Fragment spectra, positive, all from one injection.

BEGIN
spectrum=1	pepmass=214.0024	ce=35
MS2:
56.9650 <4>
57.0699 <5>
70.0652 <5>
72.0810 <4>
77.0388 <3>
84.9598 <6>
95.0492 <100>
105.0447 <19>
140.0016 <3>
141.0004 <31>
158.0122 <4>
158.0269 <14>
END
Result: Fragments with one fitting formula: 105.0447 C6H5N2+. RT = 101 s

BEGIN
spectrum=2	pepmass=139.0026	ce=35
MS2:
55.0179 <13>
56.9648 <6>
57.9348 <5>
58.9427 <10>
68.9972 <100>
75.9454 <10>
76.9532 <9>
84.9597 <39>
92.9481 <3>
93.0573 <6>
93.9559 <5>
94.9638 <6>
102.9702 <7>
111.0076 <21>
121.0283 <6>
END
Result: Ion formula probably C6H3O4+. A better scan would help confirm this. (p = 0.89). RT = 102 s.
Peak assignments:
  m/z 55.0179 C3H3O+
  m/z 68.9972 C3HO2+
  m/z 111.0076 C5H3O3+

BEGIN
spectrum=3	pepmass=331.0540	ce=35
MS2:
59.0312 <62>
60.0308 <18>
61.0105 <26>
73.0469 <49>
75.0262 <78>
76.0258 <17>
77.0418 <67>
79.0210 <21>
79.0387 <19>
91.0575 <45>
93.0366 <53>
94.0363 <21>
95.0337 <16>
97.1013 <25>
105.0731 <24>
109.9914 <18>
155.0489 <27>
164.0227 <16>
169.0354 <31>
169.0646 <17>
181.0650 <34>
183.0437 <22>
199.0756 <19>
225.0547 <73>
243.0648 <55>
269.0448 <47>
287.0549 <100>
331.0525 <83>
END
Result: Fragments with one fitting formula: 97.1013 C7H13+, 79.0387 C2H7O3+. The spectrum may be mixed. RT = 113 s

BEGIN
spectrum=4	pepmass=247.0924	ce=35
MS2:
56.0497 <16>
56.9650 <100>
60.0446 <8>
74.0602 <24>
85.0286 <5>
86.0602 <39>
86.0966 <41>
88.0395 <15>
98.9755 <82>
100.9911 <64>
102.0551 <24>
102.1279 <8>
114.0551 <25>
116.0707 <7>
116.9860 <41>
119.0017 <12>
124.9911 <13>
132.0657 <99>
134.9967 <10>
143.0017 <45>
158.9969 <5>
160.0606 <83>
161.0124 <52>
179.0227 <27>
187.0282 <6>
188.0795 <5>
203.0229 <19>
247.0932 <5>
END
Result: Ion formula probably C9H15N2O6+. The spectrum may be mixed. RT = 120 s

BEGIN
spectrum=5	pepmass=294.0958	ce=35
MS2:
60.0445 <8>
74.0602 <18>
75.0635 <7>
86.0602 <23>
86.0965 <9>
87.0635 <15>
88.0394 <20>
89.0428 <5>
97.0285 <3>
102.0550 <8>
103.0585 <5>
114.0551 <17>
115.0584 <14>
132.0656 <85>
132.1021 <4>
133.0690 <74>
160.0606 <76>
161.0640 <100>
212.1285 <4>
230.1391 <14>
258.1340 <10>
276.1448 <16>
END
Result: Fragments with one fitting formula: 160.0606 C6H10NO4+, 132.0656 C5H10NO3+, 114.0551 C5H8NO2+, 102.0550 C4H8NO2+, 88.0394 C3H6NO2+, 86.0965 C5H12N+, 86.0602 C4H8NO+, 74.0602 C3H8NO+, 60.0445 C2H6NO+. The spectrum may be mixed. RT = 146 s

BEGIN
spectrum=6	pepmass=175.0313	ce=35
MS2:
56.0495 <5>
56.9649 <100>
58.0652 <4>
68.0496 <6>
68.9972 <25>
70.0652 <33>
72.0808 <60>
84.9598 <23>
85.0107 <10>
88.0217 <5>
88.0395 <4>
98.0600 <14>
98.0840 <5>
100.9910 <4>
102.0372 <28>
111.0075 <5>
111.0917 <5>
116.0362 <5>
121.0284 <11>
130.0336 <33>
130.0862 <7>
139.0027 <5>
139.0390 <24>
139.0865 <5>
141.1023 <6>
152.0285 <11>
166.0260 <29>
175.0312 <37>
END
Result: Fragments with one fitting formula: 98.0600 C5H8NO+. The spectrum may be mixed. RT = 139 s

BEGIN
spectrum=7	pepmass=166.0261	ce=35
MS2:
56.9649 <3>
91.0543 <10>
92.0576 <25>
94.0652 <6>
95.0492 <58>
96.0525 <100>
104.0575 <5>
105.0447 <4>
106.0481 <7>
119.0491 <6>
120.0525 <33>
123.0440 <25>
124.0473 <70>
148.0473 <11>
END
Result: No confident match or formula. The spectrum may be mixed. RT = 126 s

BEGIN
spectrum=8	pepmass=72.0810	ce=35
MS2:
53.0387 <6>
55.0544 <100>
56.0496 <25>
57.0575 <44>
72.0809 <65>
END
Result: Ion C4H10N+, likely [M+H]+ of C4H9N; structure open. (p = 0.86). RT = 146 s.
Peak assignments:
  m/z 55.0544 C4H7+
  m/z 56.0496 C3H6N+
  m/z 72.0809 C4H10N+ (precursor)

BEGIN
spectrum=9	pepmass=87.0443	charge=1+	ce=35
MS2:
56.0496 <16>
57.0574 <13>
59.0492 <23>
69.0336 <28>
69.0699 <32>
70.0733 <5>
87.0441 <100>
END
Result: Composition C4H7O2+; not identified further. May be an in-source fragment. RT = 135 s

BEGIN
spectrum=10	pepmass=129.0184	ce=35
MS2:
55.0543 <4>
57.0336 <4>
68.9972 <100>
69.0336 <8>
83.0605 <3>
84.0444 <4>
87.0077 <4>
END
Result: Formula candidates: C5H5O4+ (score 0.72, explains 48%). Mass differences fit C2H4O2 to 68.9972. Fragments with one fitting formula: 69.0336 C4H5O+. RT = 115 s

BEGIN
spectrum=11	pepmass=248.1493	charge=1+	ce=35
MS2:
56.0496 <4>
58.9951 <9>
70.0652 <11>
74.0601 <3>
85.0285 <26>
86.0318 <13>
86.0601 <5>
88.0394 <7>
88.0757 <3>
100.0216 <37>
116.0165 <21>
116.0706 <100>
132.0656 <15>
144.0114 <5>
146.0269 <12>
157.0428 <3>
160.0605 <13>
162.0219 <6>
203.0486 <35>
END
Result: A weak lead: CAR 4:0;O, C11H21NO5, [M+H]+. (p = 0.56). RT = 118 s.
Peak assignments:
  m/z 56.0496 C3H6N+
  m/z 70.0652 C4H8N+
  m/z 85.0285 C4H5O2+
  m/z 86.0601 C4H8NO+
  m/z 88.0394 C3H6NO2+
  m/z 116.0706 C5H10NO2+
  m/z 132.0656 C5H10NO3+
  m/z 160.0605 C6H10NO4+

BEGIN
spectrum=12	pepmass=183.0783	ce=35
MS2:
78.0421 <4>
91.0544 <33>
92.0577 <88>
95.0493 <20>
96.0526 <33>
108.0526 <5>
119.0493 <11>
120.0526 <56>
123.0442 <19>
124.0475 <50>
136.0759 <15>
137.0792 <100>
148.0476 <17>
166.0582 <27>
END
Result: Fragments with one fitting formula: 136.0759 C8H10NO+, 123.0442 C7H7O2+, 95.0493 C6H7O+, 91.0544 C7H7+. The spectrum may be mixed. RT = 129 s

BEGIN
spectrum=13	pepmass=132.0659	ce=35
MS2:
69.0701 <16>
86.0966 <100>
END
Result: Ion formula probably C5H10NO3+. This ion alone may not settle the call. Much of the strong signal is not assigned to this ion. The spectrum may be mixed. RT = 108 s

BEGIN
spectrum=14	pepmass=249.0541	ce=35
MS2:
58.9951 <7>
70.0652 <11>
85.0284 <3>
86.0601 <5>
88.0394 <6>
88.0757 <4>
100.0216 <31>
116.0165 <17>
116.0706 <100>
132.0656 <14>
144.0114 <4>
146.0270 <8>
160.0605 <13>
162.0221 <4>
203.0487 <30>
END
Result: Formula candidates: C8H13N2O5S+ (score 0.94, explains 97%). The first would be C8H12N2O5S as [M+H]+. Under C8H13N2O5S+: fragments: 203.0487 C7H11N2O3S+, 162.0221 C5H8NO3S+, 160.0605 C6H10NO4+, 146.0270 C5H8NO2S+, 132.0656 C5H10NO3+, 116.0706 C5H10NO2+, 116.0165 C4H6NOS+, 100.0216 C4H6NS+, 88.0394 C3H6NO2+, 86.0601 C4H8NO+, 70.0652 C4H8N+, 58.9951 C2H3S+. Mass differences fit CH2O2 to 203.0487. The spectrum may be mixed. RT = 125 s

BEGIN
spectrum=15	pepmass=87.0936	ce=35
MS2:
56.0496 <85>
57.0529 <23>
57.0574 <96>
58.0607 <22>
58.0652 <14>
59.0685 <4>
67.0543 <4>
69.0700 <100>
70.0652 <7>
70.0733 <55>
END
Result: Fragments with one fitting formula: 70.0652 C4H8N+, 58.0652 C3H8N+, 56.0496 C3H6N+. The spectrum may be mixed. RT = 107 s

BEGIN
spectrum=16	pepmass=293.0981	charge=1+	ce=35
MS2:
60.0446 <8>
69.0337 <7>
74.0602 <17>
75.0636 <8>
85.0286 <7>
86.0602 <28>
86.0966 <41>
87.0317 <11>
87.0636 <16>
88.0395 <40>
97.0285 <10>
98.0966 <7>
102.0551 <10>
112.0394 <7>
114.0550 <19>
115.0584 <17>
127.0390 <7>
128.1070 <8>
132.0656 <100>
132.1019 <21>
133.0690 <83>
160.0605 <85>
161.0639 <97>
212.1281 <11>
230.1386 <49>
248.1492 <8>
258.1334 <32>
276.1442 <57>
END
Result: Likely EDTA, O=C(O)CN(CCN(CC(=O)O)CC(=O)O)CC(=O)O (C10H16N2O8, [M+H]+). Class: Carboxylic acids and derivatives. (p = 0.85). RT = 139 s.
Possible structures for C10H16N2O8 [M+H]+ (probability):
  EDTA, O=C(O)CN(CCN(CC(=O)O)CC(=O)O)CC(=O)O (0.85)
  none of these (0.15)
Peak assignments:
  m/z 60.0446 C2H6NO+
  m/z 69.0337 C4H5O+
  m/z 74.0602 C3H8NO+
  m/z 85.0286 C4H5O2+
  m/z 86.0602 C4H8NO+
  m/z 86.0966 C5H12N+
  m/z 88.0395 C3H6NO2+
  m/z 97.0285 C5H5O2+
  m/z 98.0966 C6H12N+
  m/z 102.0551 C4H8NO2+
  m/z 112.0394 C5H6NO2+
  m/z 114.0550 C5H8NO2+
  m/z 127.0390 C6H7O3+
  m/z 128.1070 C7H14NO+
  m/z 132.0656 C5H10NO3+
  m/z 132.1019 C6H14NO2+
  m/z 160.0605 C6H10NO4+

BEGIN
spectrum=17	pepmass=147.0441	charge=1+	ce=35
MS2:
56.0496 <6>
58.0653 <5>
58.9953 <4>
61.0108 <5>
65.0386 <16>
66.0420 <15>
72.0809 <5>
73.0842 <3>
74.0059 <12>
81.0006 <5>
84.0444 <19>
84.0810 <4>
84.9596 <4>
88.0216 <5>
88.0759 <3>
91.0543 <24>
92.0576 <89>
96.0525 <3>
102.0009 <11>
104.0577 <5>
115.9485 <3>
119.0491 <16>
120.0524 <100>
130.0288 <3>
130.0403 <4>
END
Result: Composition C9H7O2+; not identified further. A better scan would help confirm this. Much of the strong signal is not assigned to this ion. RT = 128 s

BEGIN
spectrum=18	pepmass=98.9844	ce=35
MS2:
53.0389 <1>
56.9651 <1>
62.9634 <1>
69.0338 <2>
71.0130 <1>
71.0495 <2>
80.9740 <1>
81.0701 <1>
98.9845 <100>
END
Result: Reads as inorganic or metal-containing ion. A better scan would help confirm this. (p = 0.78). RT = 132 s

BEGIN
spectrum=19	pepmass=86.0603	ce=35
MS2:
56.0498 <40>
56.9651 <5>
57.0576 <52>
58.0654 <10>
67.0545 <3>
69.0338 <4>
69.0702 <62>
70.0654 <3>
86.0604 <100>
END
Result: Composition C4H8NO+; not identified further. May be an in-source fragment. (p = 1.00) The spectrum may be mixed. RT = 101 s.
Peak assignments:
  m/z 56.0498 C3H6N+
  m/z 58.0654 C3H8N+
  m/z 69.0338 C4H5O+
  m/z 86.0604 C4H8NO+ (precursor)

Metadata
Acquired on: Thermo Orbitrap ID-X tribrid
Run type: pooled QC
Sample metadata: chromatography: Reversed phase; Thermo Accucore C18 (100 2.1mm, 2.6um); material: Blood (plasma)
Dataset: Metabolomics of COVID patients
Repository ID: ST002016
